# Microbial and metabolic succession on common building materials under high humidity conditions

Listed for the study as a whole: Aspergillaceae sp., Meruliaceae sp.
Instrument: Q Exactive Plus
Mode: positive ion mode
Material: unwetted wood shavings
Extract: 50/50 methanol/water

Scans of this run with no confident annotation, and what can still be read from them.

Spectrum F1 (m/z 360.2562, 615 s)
[182.1902, 13.57] [C12H24N+]
[177.0915, 5.27] [C11H13O2+]
[163.0762, 4.99]
[147.0805, 7.92] [C10H11O+]
[133.0646, 100.00] [C9H9O+]
[118.0317, 5.02] [C4H8NOS+]
[117.0729, 6.88] [C6H13S+]
[107.0491, 65.14] [C7H7O+]
[75.0260, 70.46] [C3H7S+]
[61.0396, 7.17]
Call: Best ion formula, uncertain: C19H38NO3S+. This scan alone may not settle the call. (p = 0.71)

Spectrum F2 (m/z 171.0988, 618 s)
[171.0991, 100.00] [precursor]
[153.0906, 8.48]
[107.0854, 10.09]
[93.0699, 10.69] [C7H9+ loss of H7NaO3]
[89.0707, 9.87]
[83.0853, 12.48] [C6H11+ loss of CH5NaO3]
[73.0284, 10.85] [C3H5O2+ loss of C4H11NaO]
[72.9371, 11.71]
[69.0698, 27.39] [C5H9+]
[55.0542, 8.70] [C4H7+]
Call: Ion C7H16NaO3+, likely [M+Na]+ of C7H16O3; structure open. Another ion of the same compound would help confirm this. (p = 0.85)

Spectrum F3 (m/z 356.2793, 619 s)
[269.0812, 31.96]
[249.1843, 100.00]
[177.0905, 40.43] [C11H13O2+]
[176.1194, 37.84] [C12H16O+•]
[175.1125, 6.89] [C12H15O+]
[161.0958, 96.78] [C11H13O+]
[123.0438, 29.76] [C7H7O2+]
[118.0773, 18.40] [C9H10+•]
[107.0489, 59.13] [C7H7O+]
[88.0756, 22.49]
Call: Best ion formula, uncertain: C20H38NO4+. (p = 0.78)

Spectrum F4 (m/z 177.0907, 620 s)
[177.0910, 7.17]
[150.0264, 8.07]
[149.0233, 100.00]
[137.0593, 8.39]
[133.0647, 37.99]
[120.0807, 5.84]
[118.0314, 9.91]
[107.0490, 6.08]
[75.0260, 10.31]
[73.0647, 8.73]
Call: Best ion formula, uncertain: C11H13O2+. Much of the strong signal is not assigned to this ion.

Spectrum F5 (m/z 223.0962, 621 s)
[180.0137, 2.64]
[177.0542, 8.26] [C10H9O3+ loss of C2H6O]
[171.0087, 4.59]
[150.0264, 5.96]
[149.0231, 100.00] [C8H5O3+ loss of C4H10O]
[141.9583, 21.63]
[140.9614, 2.64]
[137.9638, 3.37]
[113.9635, 18.99]
[97.9686, 8.50]
Call: [M+H]+ of C12H14O4; best candidate, uncertain: Diethyl phthalate, CCOC(=O)c1ccccc1C(=O)OCC. (p = 0.63).
Structure candidates for C12H14O4 [M+H]+, most likely first: Diethyl phthalate, CCOC(=O)c1ccccc1C(=O)OCC 0.63 | not listed 0.37

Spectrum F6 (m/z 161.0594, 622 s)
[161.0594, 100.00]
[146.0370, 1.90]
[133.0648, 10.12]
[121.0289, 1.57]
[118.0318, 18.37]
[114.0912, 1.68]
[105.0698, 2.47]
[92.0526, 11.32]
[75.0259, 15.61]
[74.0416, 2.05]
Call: Ion formula C10H9O2+; adduct and structure open. This scan alone may not settle the call.

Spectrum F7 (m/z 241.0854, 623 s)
[241.0854, 100.00] [precursor]
[226.0620, 9.34] [C14H10O3+•]
[223.0749, 9.22] [C15H11O2+ loss of H2O]
[200.2005, 6.21]
[195.0802, 11.10] [C14H11O+ loss of CH2O2]
[171.0801, 3.09] [C12H11O+ loss of C3H2O2]
[163.0386, 6.56] [C9H7O3+ loss of C6H6]
[137.0231, 44.56] [C7H5O3+]
[131.0489, 37.67] [C9H7O+]
[103.0539, 4.14] [C8H7+]
Call: [M+H]+ of C15H12O3; probably 7-Hydroxyflavanone, O=C1CC(c2ccccc2)Oc2cc(O)ccc21 or a near isomer. (p = 0.71).
Structure candidates for C15H12O3 [M+H]+, most likely first: 7-Hydroxyflavanone, O=C1CC(c2ccccc2)Oc2cc(O)ccc21 0.28 | 6-Hydroxyflavanone, O=C1CC(c2ccccc2)Oc2ccc(O)cc21 0.12 | 2',4'-Dihydroxychalcone, O=C(C=Cc1ccccc1)c1ccc(O)cc1O 0.08 | not listed 0.52

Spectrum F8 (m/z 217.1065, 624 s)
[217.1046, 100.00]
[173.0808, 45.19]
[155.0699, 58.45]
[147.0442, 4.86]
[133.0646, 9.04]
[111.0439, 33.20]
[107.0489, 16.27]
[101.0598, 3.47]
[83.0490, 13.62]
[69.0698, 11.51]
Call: Ranked ion formulas (unconfirmed): C10H17O5+ (80% of fragment height). Top candidate: [M+H]+ of C10H16O5. If C10H17O5+: assigned ions: 173.0808 C8H13O4+, 155.0699 C8H11O3+, 147.0442 C9H7O2+, 133.0646 C9H9O+, 111.0439 C6H7O2+, 107.0489 C7H7O+, 101.0598 C5H9O2+, 83.0490 C5H7O+, 69.0698 C5H9+.

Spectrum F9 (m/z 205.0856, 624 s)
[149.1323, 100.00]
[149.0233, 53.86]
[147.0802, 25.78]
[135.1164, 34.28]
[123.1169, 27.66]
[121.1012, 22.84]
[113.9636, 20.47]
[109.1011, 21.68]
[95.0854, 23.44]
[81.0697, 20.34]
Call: Ion formula C12H13O3+; adduct and structure open.

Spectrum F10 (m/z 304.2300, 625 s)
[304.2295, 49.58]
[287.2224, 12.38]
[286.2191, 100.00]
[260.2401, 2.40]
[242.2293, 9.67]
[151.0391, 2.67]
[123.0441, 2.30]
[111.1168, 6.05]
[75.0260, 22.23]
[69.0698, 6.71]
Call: Mass differences fit H2O to 286.2191. Low-mass fragments fit 111.1168 C8H15+, 69.0698 C5H9+. Ranked ion formulas (unconfirmed): C16H34NO2S+ (67% of fragment height).

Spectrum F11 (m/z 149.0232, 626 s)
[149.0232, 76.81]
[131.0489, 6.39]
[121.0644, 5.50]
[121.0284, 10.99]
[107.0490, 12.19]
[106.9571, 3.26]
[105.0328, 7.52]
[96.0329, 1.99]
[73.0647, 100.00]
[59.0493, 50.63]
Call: Ion formula C8H5O3+; adduct and structure open. May be an in-source fragment. Much of the strong signal is not assigned to this ion.

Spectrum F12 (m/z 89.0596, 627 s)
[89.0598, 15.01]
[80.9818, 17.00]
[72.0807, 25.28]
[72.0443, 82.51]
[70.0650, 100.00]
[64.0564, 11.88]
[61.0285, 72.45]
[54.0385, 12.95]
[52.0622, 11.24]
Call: Mass differences fit C2H4 to 61.0285. Low-mass fragments fit 61.0285 C2H5O2+.

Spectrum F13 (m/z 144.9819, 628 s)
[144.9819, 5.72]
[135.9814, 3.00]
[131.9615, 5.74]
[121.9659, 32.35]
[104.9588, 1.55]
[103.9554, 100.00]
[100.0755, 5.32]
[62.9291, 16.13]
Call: Reads as inorganic or metal-containing ion. (p = 0.80)

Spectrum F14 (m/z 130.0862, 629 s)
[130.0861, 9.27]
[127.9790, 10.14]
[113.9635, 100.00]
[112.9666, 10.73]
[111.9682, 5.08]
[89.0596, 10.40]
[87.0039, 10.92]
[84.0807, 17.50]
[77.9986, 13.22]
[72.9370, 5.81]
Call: Ion C6H12NO2+, likely [M+H]+ of C6H11NO2; structure open. Much of the strong signal is not assigned to this ion.

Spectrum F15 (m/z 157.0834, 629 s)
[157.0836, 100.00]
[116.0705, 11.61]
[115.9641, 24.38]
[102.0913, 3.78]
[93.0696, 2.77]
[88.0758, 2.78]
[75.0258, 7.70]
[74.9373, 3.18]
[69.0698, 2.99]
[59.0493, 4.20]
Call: Ion formula C6H14NaO3+; adduct and structure open. Another ion of the same compound would help confirm this.

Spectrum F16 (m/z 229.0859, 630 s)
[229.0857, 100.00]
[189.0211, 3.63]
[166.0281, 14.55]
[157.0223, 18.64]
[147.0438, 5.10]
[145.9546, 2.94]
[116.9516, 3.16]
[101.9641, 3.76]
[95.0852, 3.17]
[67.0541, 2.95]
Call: Ion formula C14H13O3+; adduct and structure open. This scan alone may not settle the call.

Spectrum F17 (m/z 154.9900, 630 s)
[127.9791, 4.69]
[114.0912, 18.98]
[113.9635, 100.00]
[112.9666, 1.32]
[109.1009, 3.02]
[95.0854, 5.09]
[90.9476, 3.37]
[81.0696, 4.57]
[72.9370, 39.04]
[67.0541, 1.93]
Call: Reads as iron adduct ion (FeC4H7N2O+). (p = 0.96)

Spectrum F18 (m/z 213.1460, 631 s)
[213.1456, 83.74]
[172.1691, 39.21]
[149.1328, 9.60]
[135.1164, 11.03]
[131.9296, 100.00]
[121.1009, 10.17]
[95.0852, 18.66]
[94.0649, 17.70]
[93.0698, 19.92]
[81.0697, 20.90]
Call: Best ion formula, uncertain: C10H22NaO3+. Another ion of the same compound would help confirm this.

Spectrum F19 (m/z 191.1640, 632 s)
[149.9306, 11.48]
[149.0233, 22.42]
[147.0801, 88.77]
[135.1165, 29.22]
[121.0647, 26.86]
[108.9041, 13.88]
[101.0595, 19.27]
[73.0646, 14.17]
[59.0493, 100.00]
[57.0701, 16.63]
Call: Ion C10H23O3+, likely [M+H]+ of C10H22O3; structure open.

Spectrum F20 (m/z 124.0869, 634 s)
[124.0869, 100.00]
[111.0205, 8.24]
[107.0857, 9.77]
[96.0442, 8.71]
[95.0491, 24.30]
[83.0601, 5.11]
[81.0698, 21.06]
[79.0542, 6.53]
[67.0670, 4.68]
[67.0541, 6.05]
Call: Ion C6H10N3+, likely [M+H]+ of C6H9N3; structure open.

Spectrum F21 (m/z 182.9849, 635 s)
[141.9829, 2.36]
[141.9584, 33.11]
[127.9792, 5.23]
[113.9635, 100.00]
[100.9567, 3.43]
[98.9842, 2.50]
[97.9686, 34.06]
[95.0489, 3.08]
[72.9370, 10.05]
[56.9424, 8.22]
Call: Reads as inorganic or metal-containing ion. (p = 0.80)

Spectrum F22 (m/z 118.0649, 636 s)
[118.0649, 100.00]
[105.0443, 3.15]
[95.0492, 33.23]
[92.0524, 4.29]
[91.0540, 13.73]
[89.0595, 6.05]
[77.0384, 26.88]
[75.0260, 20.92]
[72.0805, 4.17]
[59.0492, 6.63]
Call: Ion formula C8H8N+; adduct and structure open.

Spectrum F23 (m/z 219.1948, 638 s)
[201.1642, 11.41]
[159.1167, 12.13]
[147.1160, 8.72]
[108.0524, 9.87]
[107.0489, 97.51]
[99.0440, 26.81]
[89.0595, 100.00]
[83.0853, 11.39] [C6H11+]
[57.0700, 28.66] [C4H9+]
[55.0543, 29.27] [C4H7+]
Call: Ion C12H27O3+, likely [M+H]+ of C12H26O3; structure open. This scan alone may not settle the call. (p = 0.91)

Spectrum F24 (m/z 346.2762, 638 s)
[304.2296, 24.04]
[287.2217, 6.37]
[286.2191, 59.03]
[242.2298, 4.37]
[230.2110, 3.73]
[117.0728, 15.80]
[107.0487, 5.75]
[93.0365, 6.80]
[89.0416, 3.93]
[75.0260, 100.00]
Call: Mass differences fit C3H6 to 304.2296. Ranked ion formulas (unconfirmed): C19H40NO2S+ (84% of fragment height).

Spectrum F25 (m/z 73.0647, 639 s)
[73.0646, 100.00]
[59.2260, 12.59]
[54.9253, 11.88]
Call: Ion formula C4H9O+; adduct and structure open. This scan alone may not settle the call.

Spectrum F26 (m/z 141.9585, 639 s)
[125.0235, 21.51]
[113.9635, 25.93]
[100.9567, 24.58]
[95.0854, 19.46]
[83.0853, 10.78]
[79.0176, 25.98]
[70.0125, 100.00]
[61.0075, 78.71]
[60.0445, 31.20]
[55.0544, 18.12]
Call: Mass differences fit CO to 113.9635.

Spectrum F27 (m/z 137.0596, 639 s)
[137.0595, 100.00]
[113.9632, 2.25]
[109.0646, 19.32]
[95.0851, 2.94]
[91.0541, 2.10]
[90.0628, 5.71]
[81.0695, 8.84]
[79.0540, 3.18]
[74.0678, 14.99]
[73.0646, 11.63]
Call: Ion formula C8H9O2+; adduct and structure open.

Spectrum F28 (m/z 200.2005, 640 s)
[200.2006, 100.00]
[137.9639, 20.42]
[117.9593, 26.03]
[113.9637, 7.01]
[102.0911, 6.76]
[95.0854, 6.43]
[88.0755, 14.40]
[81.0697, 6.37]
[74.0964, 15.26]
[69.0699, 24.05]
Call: Ion C12H26NO+, likely [M+H]+ of C12H25NO; structure open.

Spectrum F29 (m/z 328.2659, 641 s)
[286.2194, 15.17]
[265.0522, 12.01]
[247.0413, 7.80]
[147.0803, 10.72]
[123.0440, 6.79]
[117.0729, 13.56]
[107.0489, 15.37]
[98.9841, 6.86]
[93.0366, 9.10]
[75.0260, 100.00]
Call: Mass differences fit C3H6 to 286.2194. Low-mass fragments fit 123.0440 C7H7O2+. Ranked ion formulas (unconfirmed): C19H38NOS+ (56% of fragment height).

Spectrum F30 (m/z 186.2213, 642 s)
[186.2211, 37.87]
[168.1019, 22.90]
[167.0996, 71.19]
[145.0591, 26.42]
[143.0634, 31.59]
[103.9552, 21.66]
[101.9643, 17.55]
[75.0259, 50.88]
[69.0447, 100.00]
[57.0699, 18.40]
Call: Ion formula C12H28N+; adduct and structure open. This scan alone may not settle the call. Much of the strong signal is not assigned to this ion.

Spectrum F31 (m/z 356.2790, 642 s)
[250.1870, 6.27]
[249.1843, 100.00]
[207.0318, 5.66]
[205.0159, 5.26]
[177.0905, 40.99] [C11H13O2+]
[176.1196, 35.38] [C12H16O+•]
[175.1118, 6.22] [C12H15O+]
[161.0958, 95.85] [C11H13O+]
[118.0778, 17.30] [C9H10+•]
[75.0260, 5.79]
Call: Best ion formula, uncertain: C20H38NO4+. (p = 0.78)

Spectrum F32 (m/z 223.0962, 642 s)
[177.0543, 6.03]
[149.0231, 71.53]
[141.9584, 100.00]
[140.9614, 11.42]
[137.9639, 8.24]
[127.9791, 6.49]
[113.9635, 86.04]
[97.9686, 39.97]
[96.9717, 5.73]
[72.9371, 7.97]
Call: [M+H]+ of C12H14O4; best candidate, uncertain: Diethyl phthalate, CCOC(=O)c1ccccc1C(=O)OCC. Much of the strong signal is not assigned to this ion.

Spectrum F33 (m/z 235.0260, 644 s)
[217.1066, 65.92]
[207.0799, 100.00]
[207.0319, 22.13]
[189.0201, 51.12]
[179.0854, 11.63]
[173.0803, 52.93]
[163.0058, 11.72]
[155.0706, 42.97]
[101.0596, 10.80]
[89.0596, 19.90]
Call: Mass differences fit CO to 207.0319, CH2O2 to 189.0201. Low-mass fragments fit 155.0706 C8H11O3+, 101.0596 C5H9O2+, 89.0596 C4H9O2+. Possible markers: 89.0596 (polyethylene glycol unit).

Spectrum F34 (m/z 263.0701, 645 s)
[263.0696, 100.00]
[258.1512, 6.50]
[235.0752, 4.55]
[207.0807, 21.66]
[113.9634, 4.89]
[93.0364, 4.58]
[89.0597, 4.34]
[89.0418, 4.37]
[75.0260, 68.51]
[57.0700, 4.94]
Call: Ion formula C17H11O3+; adduct and structure open. This scan alone may not settle the call.
